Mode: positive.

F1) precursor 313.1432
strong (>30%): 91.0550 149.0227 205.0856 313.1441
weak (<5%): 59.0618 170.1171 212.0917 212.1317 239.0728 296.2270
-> Tentatively Benzyl butyl phthalate, CCCCOC(=O)c1ccccc1C(=O)OCc1ccccc1 or a related isomer (C19H20O4, [M+H]+). This spectrum alone may not be enough to confirm it. Retention time: 0.1 min.
Candidates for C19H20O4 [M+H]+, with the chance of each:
- Benzyl butyl phthalate, CCCCOC(=O)c1ccccc1C(=O)OCc1ccccc1 (51%)
- none of these (49%)
Fragment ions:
- 91.0550: C7H7+
- 149.0227: C8H5O3+
- 205.0856: C12H13O3+
- 313.1441: precursor

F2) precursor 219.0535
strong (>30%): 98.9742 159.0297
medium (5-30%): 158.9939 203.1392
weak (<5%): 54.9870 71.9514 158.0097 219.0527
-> Reads as metal adduct ion. Retention time: 0.3 min.

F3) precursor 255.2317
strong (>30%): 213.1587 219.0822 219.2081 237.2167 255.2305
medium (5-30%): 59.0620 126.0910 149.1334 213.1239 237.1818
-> Not annotated. Retention time: 0.3 min.

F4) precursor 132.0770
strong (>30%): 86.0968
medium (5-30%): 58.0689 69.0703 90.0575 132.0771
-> Ion formula probably C4H10N3O2+. A better scan would help confirm this. Some main peaks are unassigned, so the spectrum may be mixed. Retention time: 0.4 min.

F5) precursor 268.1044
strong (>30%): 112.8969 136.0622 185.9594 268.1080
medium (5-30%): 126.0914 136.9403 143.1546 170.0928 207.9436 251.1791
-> Neutral losses: C5H8O4 to 136.0622. Retention time: 0.4 min.

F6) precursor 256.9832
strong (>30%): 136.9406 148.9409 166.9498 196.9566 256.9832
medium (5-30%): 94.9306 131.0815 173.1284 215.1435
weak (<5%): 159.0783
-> Reads as inorganic or metal-containing ion. Retention time: 0.4 min.

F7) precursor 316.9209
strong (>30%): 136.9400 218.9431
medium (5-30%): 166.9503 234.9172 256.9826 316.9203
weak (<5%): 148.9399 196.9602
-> Probably not a sample metabolite as such: salt cluster ion, C4H9O8PNaK2+. Retention time: 0.4 min.

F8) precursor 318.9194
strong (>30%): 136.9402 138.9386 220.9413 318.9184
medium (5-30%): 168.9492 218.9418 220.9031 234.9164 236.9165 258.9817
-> Reads as inorganic or metal-containing ion. Retention time: 0.4 min.

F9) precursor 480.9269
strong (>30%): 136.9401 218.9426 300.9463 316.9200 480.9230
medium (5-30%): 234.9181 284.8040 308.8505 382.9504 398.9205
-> Reads as inorganic or metal-containing ion. Retention time: 0.4 min.

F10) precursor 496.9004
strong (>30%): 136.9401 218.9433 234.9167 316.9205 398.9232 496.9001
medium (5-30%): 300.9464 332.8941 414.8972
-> Reads as inorganic or metal-containing ion. Retention time: 0.4 min.

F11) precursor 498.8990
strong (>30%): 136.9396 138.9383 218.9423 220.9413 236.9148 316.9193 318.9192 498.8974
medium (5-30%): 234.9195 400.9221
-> Reads as inorganic or metal-containing ion. Retention time: 0.4 min.

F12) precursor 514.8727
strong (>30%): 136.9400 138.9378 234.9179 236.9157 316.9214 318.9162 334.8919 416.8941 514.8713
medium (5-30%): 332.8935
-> Reads as inorganic or metal-containing ion. Retention time: 0.4 min.

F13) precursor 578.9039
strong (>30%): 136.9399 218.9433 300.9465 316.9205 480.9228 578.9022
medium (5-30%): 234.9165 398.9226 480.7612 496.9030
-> Reads as inorganic or metal-containing ion. Retention time: 0.4 min.

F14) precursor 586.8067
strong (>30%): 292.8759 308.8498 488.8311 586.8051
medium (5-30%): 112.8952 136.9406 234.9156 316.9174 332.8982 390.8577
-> Reads as inorganic or metal-containing ion. Retention time: 0.4 min.

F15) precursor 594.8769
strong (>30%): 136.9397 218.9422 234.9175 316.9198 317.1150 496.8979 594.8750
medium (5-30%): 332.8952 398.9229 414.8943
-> Reads as inorganic or metal-containing ion. Retention time: 0.4 min.

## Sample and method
Method: QTOF positive mode
Run type: pooled QC
Title: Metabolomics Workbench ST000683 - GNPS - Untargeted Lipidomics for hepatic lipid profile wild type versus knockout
